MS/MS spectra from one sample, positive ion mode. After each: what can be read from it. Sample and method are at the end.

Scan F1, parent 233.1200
strong (>30%): 109.1013 [C8H13+] 133.1013 [C10H13+]
medium (5-30%): 67.0547 [C5H7+] 69.0703 [C5H9+] 79.0545 [C6H7+] 81.0701 [C6H9+] 83.0494 [C5H7O+] 91.0544 [C7H7+] 93.0700 [C7H9+] 95.0856 [C7H11+] 105.0700 [C8H9+] 107.0856 [C8H11+] 123.1169 [C9H15+] 145.1014 [C11H13+ (loss of H8O3S)] 151.1120 [C10H15O+ (loss of CH6O2S)] 187.1483 215.1074 233.1173
weak (<5%): 57.0340 71.0495 [C4H7O+] 85.0285 109.0649 119.0857 131.0858 [C10H11+] 159.1171 173.0963 187.1118 215.1427
Best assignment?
Ion formula probably C11H21O3S+. The call may need more than this one scan. Elutes at 3.2 min.

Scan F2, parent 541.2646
strong (>30%): 329.2110 [C21H29O3+] 347.2220 [C21H31O4+]
medium (5-30%): 85.0286 [C4H5O2+] 141.0183 [C6H5O4+] 147.1169 [C11H15+] 149.1326 [C11H17+] 175.1119 [C12H15O+] 225.1638 [C17H21+] 243.1744 [C17H23O+] 251.1794 [C19H23+] 253.1951 [C19H25+] 269.1898 [C19H25O+] 271.2054 [C19H27O+] 281.1898 [C20H25O+] 283.2051 [C20H27O+] 287.2003 [C19H27O2+] 293.1895 [C21H25O+] 299.2000 [C20H27O2+] 311.2000 [C21H27O2+] 317.2110 [C20H29O3+] 330.2142 348.2252 365.2325 [C21H33O5+]
weak (<5%): 93.0700 95.0856 [C7H11+] 107.0856 [C8H11+] 121.0648 [C8H9O+] 227.1433 [C16H19O+]
Annotation?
[M+H]+ of C27H40O11; a weak lead is CC12CCC(OC3OC(C(=O)O)C(O)C(O)C3O)CC1CCC1C2C(=O)CC2(C)C1CCC2(O)C(=O)CO or something close to it. Likely class: Steroids and steroid derivatives. Elutes at 3.2 min.
Candidates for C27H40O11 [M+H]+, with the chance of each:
- CC12CCC(OC3OC(C(=O)O)C(O)C(O)C3O)CC1CCC1C2C(=O)CC2(C)C1CCC2(O)C(=O)CO: 33%
- CC12CCC(O)CC1CCC1C2C(=O)CC2(C)C1CCC2(O)C(=O)COC1OC(C(=O)O)C(O)C(O)C1O: 23%
- not listed: 44%

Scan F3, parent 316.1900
strong (>30%): 67.0547 [C5H7+] 71.0496 [C4H7O+] 79.0545 [C6H7+] 81.0702 [C6H9+] 85.0650 [C5H9O+] 91.0544 [C7H7+] 93.0701 [C7H9+] 95.0857 [C7H11+] 105.0701 [C8H9+] 107.0857 [C8H11+] 109.0649 [C7H9O+] 109.1013 [C8H13+] 119.0857 [C9H11+] 121.1013 [C9H13+] 133.1013 [C10H13+] 161.1328 [C12H17+] 175.1484 [C13H19+] 185.1328 [C14H17+] 203.1434 [C14H19O+] 221.1541 [C14H21O2+ (loss of C5H5NO)] 299.1674
medium (5-30%): 85.0286 [C4H5O2+] 97.0649 [C6H9O+] 121.0650 [C8H9O+] 122.0272 147.0807 [C10H11O+] 151.1120 [C10H15O+] 159.1170 [C12H15+]
What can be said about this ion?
Ion formula probably C19H26NO3+. Elutes at 3.1 min.

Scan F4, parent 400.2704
strong (>30%): 161.1327 [C12H17+] 400.2698 [C21H38NO6+ precursor]
medium (5-30%): 60.0813 [C3H10N+] 81.0701 [C6H9+] 85.0286 [C4H5O2+] 93.0700 [C7H9+] 95.0856 [C7H11+] 97.0649 [C6H9O+] 105.0700 [C8H9+] 119.0856 [C9H11+] 121.1013 [C9H13+] 133.1012 [C10H13+] 135.1169 [C10H15+] 144.1020 [C7H14NO2+] 179.1432 [C12H19O+] 197.1537 [C12H21O2+] 221.1539 [C14H21O2+]
weak (<5%): 67.0546 [C5H7+] 69.0703 79.0545 [C6H7+] 85.0650 91.0543 [C7H7+] 99.0806 126.0221 145.0497 162.1360 185.1324 239.1643 [C14H23O3+]
What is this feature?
A weak lead: CAR 14:2;O2, C21H37NO6, [M+H]+. Elutes at 3.1 min.

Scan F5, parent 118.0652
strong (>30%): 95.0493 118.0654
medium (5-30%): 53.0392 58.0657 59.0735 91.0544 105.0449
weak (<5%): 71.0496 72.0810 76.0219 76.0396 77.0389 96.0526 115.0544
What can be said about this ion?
Composition C8H8N+; not identified further. Elutes at 3.2 min.

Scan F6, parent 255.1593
strong (>30%): 105.0336 [C7H5O+] 209.0964
medium (5-30%): 67.0546 [C5H7+] 69.0703 [C5H9+] 71.0495 [C4H7O+] 79.0545 [C6H7+] 81.0701 [C6H9+] 93.0700 [C7H9+] 95.0857 [C7H11+] 105.0699 [C8H9+] 107.0857 [C8H11+] 121.0649 [C8H9O+] 133.1013 [C10H13+] 135.0805 [C9H11O+] 135.1168 [C10H15+] 145.1013 [C11H13+] 147.1171 [C11H15+] 149.1326 [C11H17+] 159.1172 [C12H15+ (loss of C2H8O4)] 173.1329 [C13H17+ (loss of CH6O4)] 177.0549 177.1276 [C12H17O+ (loss of C2H6O3)] 191.1433 [C13H19O+ (loss of CH2O2 + H2O)] 195.1383 [C12H19O2+ (loss of C2H4O2)] 201.1276 [C14H17O+ (loss of 3 H2O)] 210.0995 219.1383 [C14H19O2+ (loss of 2 H2O)] 237.1490 [C14H21O3+ (loss of H2O)]
What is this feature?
Composition C14H23O4+; not identified further. Elutes at 3.2 min.

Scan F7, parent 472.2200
strong (>30%): 165.0912 [C10H13O2+]
medium (5-30%): 149.0235 [C8H5O3+] 261.1485 [C16H21O3+] 279.1588 [C16H23O4+]
weak (<5%): 69.0703 86.0966 111.1170 127.0755 129.1275 150.0270 153.0912 166.0945 167.0339 237.1486 243.1380 280.1622
Identity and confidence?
[M+NH4]+ of C22H30O10; probably alpha-CEHC glucuronide, Cc1c(C)c2c(c(C)c1OC1OC(C(=O)O)C(O)C(O)C1O)CCC(C)(CCC(=O)O)O2 or a near isomer. Likely class: Organooxygen compounds. Elutes at 3.3 min.
Candidates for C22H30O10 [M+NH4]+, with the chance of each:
- alpha-CEHC glucuronide, Cc1c(C)c2c(c(C)c1OC1OC(C(=O)O)C(O)C(O)C1O)CCC(C)(CCC(=O)O)O2: 36%
- not listed: 64%

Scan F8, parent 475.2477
strong (>30%): 85.0286 [C4H5O2+] 253.1435 [C14H21O4+] 475.2478 [C22H39N2O7S+ precursor]
medium (5-30%): 60.0813 [C3H10N+] 81.0701 [C6H9+] 122.0271 [C3H8NO2S+] 123.1170 [C9H15+] 130.0864 [C6H12NO2+] 144.1021 [C7H14NO2+] 151.1120 [C10H15O+] 164.0378 [C5H10NO3S+] 169.1225 [C10H17O2+] 298.2007 [C16H28NO4+]
weak (<5%): 67.0546 69.0703 84.0811 86.0966 95.0493 [C6H7O+] 109.1013 [C8H13+] 118.0320 130.0501 133.1013 146.0274 148.0970 254.1471 256.1543 314.2323 346.2052
Which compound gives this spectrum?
Ion C22H39N2O7S+, likely [M+H]+ of C22H38N2O7S; structure open. Elutes at 3.3 min.
Candidates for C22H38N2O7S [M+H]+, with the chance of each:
- CCCCCC=CC(CC(=O)OC(CC(=O)[O-])C[N+](C)(C)C)SCC(NC(C)=O)C(=O)O (in silico): 15%
- not listed: 85%

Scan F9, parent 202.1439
strong (>30%): 114.1278 [C7H16N+ (loss of C3H4O3)]
medium (5-30%): 156.1385 [C9H18NO+ (loss of CH2O2)] 160.1334 [C8H18NO2+ (loss of C2H2O)]
weak (<5%): 97.1013 115.1311
What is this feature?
Likely N-Acetylaminooctanoic acid, CCCCCCC(NC(C)=O)C(=O)O (C10H19NO3, [M+H]+). Likely class: Carboxylic acids and derivatives. Elutes at 3.3 min.
Candidates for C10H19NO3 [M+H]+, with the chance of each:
- N-Acetylaminooctanoic acid, CCCCCCC(NC(C)=O)C(=O)O: 73%
- not listed: 27%

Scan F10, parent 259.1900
strong (>30%): 67.0547 [C5H7+] 71.0859 [C5H11+] 79.0545 [C6H7+] 81.0701 [C6H9+] 85.1014 [C6H13+] 93.0700 [C7H9+] 95.0856 [C7H11+] 99.0806 [C6H11O+] 107.0856 [C8H11+] 109.1013 [C8H13+] 113.0962 [C7H13O+] 121.1013 [C9H13+] 135.0805 [C9H11O+] 139.1119 [C9H15O+] 163.1483 [C12H19+ (loss of C2H8O4)] 187.1483 [C14H19+ (loss of H8O4)] 205.1590 [C14H21O+ (loss of 3 H2O)] 223.1696 [C14H23O2+ (loss of 2 H2O)]
medium (5-30%): 57.0704 [C4H9+] 69.0703 [C5H9+] 83.0857 [C6H11+] 97.0649 [C6H9O+] 123.0805 [C8H11O+] 131.0856 [C10H11+] 139.0755 [C8H11O2+] 145.1014 [C11H13+] 149.0963 177.1640 [C13H21+ (loss of CH6O4)]
Identity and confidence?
A weak lead: FA 14:1;O2, C14H26O4, [M+H]+. Elutes at 3.2 min.

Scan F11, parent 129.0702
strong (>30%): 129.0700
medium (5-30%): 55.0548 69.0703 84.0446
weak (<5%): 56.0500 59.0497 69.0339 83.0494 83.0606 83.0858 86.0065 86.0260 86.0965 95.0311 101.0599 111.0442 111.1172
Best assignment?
Ion formula probably C10H9+. Elutes at 3.2 min.

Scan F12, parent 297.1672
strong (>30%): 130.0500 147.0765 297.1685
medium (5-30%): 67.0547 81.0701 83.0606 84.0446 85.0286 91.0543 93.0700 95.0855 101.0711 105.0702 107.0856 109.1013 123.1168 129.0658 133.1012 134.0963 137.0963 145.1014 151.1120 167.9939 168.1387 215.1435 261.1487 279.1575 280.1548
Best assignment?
Low-mass fragments fit 147.0765 C5H11N2O3+, 145.1014 C11H13+, 134.0963 C9H12N+, 133.1012 C10H13+, 123.1168 C9H15+, 109.1013 C8H13+, 107.0856 C8H11+, 105.0702 C8H9+, 101.0711 C4H9N2O+, 95.0855 C7H11+, 93.0700 C7H9+, 91.0543 C7H7+, 85.0286 C4H5O2+, 84.0446 C4H6NO+, 83.0606 C4H7N2+, 81.0701 C6H9+, 67.0547 C5H7+. Possible markers: 84.0446 (glutamate or glutamine fragment). No confident formula. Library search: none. Elutes at 3.2 min.

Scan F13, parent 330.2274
strong (>30%): 109.1014 [C8H13+] 127.1119 [C8H15O+] 330.2277 [C17H32NO5+ precursor]
medium (5-30%): 60.0813 [C3H10N+] 67.0546 [C5H7+] 81.0701 [C6H9+] 85.0286 [C4H5O2+] 105.0701 [C8H9+] 107.0857 [C8H11+] 133.1013 [C10H13+] 171.1171 [C13H15+] 189.1276 217.1228 [C14H17O2+] 253.1952 271.1542 [C14H23O5+ (loss of C3H9N)] 271.2051
weak (<5%): 83.0858 [C6H11+] 93.0700 95.0856 [C7H11+] 109.0650 144.1021 [C7H14NO2+] 147.1170 [C11H15+] 151.1119 [C10H15O+] 157.1013 169.1228 175.1119 [C12H15O+] 235.1330 [C14H19O3+ (loss of C3H13NO2)] 313.1459
Annotation?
Ion C17H32NO5+, likely [M+H]+ of C17H31NO5; structure open. Elutes at 3.1 min.

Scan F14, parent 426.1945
strong (>30%): 165.0913 [C10H13O2+]
medium (5-30%): 97.1013 [C7H13+] 126.0221 [C2H8NO3S+] 149.0964 [C10H13O+] 177.0912 [C11H13O2+] 189.0913 [C12H13O2+] 191.1068 [C12H15O2+] 203.1069 [C13H15O2+] 205.1226 [C13H17O2+] 208.0641 [C7H14NO4S+] 283.1690 [C19H23O2+] 301.1795 [C19H25O3+] 426.1949 [C21H32NO6S+ precursor]
weak (<5%): 93.0700 107.0856 109.1013 121.1013 125.0962 [C8H13O+] 137.0962 166.0946 199.1117 217.1230 227.1433 231.1384 251.1273 255.1747 273.1486 [C17H21O3+] 273.1849 [C18H25O2+]
Annotation?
Ion C21H32NO6S+, likely [M+H]+ of C21H31NO6S; structure open. Elutes at 3.3 min.

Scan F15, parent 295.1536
strong (>30%): 69.0703 [C5H9+] 149.0235 [C8H5O3+]
medium (5-30%): 55.0548 [C4H7+] 111.1169 [C8H15+] 129.1275 [C8H17O+] 167.0341 [C8H7O4+] 295.1510 [C16H23O5+ precursor]
weak (<5%): 70.0736 79.0545 93.0701 121.1012 129.0655 134.0965 150.0269 277.1428
What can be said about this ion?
[M+H]+ of C16H22O5; best candidate, uncertain: Mono(2-ethyl-5-hydroxyhexyl)phthalate, CCC(CCC(C)O)COC(=O)c1ccccc1C(=O)O. Likely class: Benzene and substituted derivatives. Elutes at 3.2 min.
Candidates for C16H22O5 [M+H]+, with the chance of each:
- Mono(2-ethyl-5-hydroxyhexyl)phthalate, CCC(CCC(C)O)COC(=O)c1ccccc1C(=O)O: 52%
- not listed: 48%

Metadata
Species: Homo sapiens
Acquired on: Q Exactive
Sample metadata: material: urine; extract: methanol; method: C18 positive ESI, Q Exactive; clinical group: healthy
Study: Amerindians UrbanizationGradient
